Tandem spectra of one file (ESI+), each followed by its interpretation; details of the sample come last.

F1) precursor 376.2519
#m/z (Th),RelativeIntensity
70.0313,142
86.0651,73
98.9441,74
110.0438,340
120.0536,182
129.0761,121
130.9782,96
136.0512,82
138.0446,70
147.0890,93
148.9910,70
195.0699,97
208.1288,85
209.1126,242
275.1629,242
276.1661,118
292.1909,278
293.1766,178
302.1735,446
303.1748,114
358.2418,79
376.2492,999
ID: Mass differences fit H2O to 358.2418. RT 4.5 min.

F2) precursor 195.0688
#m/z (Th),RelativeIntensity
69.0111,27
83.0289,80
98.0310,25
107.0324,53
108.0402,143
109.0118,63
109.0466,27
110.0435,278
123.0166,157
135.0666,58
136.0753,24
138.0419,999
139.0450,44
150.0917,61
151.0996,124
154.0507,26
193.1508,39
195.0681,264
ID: By mass alone: 135.0666 C6H7N4+. RT 4.7 min.

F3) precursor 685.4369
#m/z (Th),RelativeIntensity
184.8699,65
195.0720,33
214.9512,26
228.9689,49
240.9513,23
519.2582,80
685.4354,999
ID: The ion is C42H63NaO4P+. Another ion of the same compound would help confirm this. RT 6.4 min.

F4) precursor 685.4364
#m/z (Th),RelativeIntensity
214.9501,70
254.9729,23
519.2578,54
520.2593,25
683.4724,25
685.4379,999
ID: The ion is C42H63NaO4P+. Another ion of the same compound would help confirm this. RT 6.4 min.

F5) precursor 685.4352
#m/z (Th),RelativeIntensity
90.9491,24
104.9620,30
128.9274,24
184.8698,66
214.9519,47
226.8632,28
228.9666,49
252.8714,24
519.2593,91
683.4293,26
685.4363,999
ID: The ion is C42H63NaO4P+. Another ion of the same compound would help confirm this. RT 6.4 min.

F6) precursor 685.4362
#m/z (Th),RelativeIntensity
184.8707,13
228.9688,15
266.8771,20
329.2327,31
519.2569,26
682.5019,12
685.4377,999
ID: Ion formula probably C42H63NaO4P+. Another ion of the same compound would help confirm this. RT 6.5 min.

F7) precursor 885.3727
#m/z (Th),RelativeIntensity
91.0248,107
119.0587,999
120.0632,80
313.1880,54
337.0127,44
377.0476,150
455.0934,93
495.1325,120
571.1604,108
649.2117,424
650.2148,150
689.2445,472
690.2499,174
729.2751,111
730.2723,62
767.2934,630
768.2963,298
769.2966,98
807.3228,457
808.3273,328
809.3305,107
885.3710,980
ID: Ion formula probably C42H61O20+. Another ion of the same compound would help confirm this. RT 6.6 min.

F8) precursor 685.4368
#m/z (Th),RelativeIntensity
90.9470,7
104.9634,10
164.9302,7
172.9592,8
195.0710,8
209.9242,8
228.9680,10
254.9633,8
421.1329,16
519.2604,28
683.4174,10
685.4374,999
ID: Ion formula probably C42H63NaO4P+. Another ion of the same compound would help confirm this. RT 6.8 min.

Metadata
Species: Paenibacillus
Instrument: impact HD
Preparation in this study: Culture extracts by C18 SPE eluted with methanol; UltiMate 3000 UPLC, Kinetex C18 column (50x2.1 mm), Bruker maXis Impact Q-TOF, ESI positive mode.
Time: 48 h
Material: bacterial culture extract
Medium: Nutrient Broth
Treatment: coffee extract
Data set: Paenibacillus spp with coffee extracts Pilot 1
Keywords: Paenibacillus, Coffee
